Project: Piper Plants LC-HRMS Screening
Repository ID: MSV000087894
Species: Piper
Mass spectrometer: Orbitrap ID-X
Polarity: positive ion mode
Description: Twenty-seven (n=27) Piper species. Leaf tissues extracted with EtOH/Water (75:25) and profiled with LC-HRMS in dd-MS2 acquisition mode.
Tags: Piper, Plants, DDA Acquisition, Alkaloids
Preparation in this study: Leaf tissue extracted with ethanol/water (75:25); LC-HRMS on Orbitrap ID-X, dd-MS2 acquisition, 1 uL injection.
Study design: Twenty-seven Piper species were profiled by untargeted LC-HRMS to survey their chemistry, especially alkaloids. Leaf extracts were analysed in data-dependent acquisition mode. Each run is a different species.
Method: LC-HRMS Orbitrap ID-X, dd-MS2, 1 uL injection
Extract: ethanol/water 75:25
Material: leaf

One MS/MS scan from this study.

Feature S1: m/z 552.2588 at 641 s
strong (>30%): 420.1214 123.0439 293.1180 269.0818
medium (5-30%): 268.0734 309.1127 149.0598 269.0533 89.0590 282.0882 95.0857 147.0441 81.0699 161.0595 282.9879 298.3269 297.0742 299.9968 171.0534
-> Low-mass fragments fit 123.0439 C7H7O2+, 95.0857 C7H11+, 81.0699 C6H9+.
